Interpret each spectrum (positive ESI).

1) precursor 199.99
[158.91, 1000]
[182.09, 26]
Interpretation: Likely inorganic or metal-containing ion. Estimated probability 0.65. Retention 17.8 min. CE 35.

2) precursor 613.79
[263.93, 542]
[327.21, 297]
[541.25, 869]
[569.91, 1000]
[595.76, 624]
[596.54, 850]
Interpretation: Likely inorganic or metal-containing ion. Estimated probability 0.65. Retention 17.8 min. CE 35.

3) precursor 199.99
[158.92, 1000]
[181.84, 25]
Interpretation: Likely inorganic or metal-containing ion. Estimated probability 0.65. The spectrum may be mixed. Retention 17.8 min. CE 35.

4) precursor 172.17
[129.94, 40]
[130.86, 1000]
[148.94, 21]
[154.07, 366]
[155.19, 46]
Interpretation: Ion formula probably C10H22NO+. Retention 17.9 min. CE 35.

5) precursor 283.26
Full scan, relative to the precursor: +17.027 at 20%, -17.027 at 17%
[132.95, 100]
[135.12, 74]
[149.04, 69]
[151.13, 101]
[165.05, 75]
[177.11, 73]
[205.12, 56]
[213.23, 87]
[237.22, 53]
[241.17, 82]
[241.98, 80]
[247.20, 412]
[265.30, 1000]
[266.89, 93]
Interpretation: Ion formula probably C18H35O2+. This spectrum alone may not be enough to confirm it. Retention 18.0 min. CE 35.

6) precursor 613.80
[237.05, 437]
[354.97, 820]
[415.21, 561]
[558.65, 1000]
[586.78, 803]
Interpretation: Likely inorganic or metal-containing ion. Estimated probability 0.65. The spectrum may be mixed. Retention 18.3 min. CE 35.

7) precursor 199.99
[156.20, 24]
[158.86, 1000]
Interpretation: Likely inorganic or metal-containing ion. Estimated probability 0.65. Retention 18.4 min. CE 35.

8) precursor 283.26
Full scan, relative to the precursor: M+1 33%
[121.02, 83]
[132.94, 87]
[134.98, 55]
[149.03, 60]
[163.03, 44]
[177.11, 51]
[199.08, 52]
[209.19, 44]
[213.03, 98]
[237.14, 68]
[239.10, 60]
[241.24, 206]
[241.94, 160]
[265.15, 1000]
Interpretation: Ion formula probably C18H35O2+. A better scan would help confirm this. Retention 18.5 min. CE 35.

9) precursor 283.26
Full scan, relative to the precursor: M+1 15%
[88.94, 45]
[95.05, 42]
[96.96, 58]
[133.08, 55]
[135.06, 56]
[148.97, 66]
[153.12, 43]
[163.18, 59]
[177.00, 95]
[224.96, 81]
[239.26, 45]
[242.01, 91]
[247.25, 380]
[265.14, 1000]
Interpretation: Ion formula probably C18H35O2+. A better scan would help confirm this. Retention 18.6 min. CE 35.

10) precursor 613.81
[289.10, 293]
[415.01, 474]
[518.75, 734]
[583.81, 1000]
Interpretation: Likely inorganic or metal-containing ion. Estimated probability 0.65. Retention 18.8 min. CE 35.

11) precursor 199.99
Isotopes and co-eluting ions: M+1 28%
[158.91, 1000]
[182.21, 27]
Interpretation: Likely inorganic or metal-containing ion. Estimated probability 0.65. Retention 18.8 min. CE 35.

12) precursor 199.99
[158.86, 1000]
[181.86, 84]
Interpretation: Likely inorganic or metal-containing ion. Estimated probability 0.65. The spectrum may be mixed. Retention 18.9 min. CE 35.

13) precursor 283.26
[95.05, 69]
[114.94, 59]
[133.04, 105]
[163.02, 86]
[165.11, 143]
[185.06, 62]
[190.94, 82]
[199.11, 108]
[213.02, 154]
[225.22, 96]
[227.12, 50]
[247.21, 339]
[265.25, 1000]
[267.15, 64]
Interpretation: Fragments: 265.25 C18H33O+, 95.05 C6H7O+. Ion formula probably C18H35O2+. Estimated probability 0.69. Retention 18.9 min. CE 35.

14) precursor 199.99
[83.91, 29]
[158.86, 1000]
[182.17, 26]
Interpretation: Likely inorganic or metal-containing ion. Estimated probability 0.65. Retention 19.3 min. CE 35.

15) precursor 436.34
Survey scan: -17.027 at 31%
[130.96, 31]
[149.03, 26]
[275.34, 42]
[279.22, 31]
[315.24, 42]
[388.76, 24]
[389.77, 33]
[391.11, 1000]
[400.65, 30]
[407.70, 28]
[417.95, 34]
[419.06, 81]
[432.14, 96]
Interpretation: Ion formula probably C26H46NO4+. Retention 19.3 min. CE 35.

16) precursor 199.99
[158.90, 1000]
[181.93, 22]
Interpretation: Likely inorganic or metal-containing ion. Estimated probability 0.65. Retention 19.4 min. CE 35.

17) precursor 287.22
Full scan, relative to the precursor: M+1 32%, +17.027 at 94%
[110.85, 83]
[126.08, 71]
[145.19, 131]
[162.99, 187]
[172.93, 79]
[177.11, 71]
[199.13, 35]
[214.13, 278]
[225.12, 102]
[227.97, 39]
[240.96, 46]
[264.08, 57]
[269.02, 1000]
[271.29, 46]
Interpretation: Ion formula probably C16H31O4+. A better scan would help confirm this. Retention 19.5 min. CE 35.

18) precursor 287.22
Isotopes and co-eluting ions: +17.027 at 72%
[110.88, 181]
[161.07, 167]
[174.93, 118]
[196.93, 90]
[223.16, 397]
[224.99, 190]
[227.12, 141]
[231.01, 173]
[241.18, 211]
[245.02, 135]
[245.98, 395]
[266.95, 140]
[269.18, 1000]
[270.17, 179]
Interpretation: Ion formula probably C16H31O4+. A better scan would help confirm this. Retention 19.5 min. CE 35.

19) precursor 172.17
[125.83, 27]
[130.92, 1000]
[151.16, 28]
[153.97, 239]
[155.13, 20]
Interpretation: Ion formula probably C10H22NO+. Retention 19.6 min. CE 35.

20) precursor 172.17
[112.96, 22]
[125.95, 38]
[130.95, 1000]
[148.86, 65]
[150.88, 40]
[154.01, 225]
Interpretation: Ion formula probably C10H22NO+. Retention 19.6 min. CE 35.

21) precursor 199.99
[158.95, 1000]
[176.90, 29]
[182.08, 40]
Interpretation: Likely inorganic or metal-containing ion. Estimated probability 0.65. Retention 19.8 min. CE 35.

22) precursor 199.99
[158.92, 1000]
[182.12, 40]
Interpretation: Likely inorganic or metal-containing ion. Estimated probability 0.65. The spectrum may be mixed. Retention 19.8 min. CE 35.

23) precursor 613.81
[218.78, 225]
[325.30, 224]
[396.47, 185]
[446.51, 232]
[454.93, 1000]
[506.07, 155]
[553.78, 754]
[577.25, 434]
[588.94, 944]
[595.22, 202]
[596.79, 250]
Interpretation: Likely inorganic or metal-containing ion. Estimated probability 0.65. The spectrum may be mixed. Retention 19.8 min. CE 35.

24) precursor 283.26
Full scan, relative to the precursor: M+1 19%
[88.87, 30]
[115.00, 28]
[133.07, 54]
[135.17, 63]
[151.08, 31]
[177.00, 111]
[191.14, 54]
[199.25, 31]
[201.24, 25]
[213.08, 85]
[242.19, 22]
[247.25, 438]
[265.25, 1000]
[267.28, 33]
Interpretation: Ion formula probably C18H35O2+. Retention 19.8 min. CE 35.

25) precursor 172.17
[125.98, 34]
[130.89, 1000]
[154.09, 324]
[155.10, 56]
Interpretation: Ion formula probably C10H22NO+. The spectrum may be mixed. Retention 20.1 min. CE 35.

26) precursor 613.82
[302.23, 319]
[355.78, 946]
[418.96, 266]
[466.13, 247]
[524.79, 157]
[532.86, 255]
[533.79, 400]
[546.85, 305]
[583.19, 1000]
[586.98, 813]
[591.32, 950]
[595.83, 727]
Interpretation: Likely inorganic or metal-containing ion. Estimated probability 0.65. Retention 20.1 min. CE 35.

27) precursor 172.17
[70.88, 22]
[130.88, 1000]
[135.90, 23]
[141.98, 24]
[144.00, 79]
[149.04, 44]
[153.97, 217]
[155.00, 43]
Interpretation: Ion formula probably C10H22NO+. Retention 20.1 min. CE 35.

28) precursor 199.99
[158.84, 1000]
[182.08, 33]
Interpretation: Likely inorganic or metal-containing ion. Estimated probability 0.65. Retention 20.2 min. CE 35.

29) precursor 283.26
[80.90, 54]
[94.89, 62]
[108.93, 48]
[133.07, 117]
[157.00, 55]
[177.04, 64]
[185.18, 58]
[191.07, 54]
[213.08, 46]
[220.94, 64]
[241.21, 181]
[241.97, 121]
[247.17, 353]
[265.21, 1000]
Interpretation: Ion formula probably C18H35O2+. A better scan would help confirm this. Retention 20.3 min. CE 35.

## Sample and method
MS platform: LTQ-FT (Thermo Fisher Scientific)
Sample metadata: a blank or control run
Title: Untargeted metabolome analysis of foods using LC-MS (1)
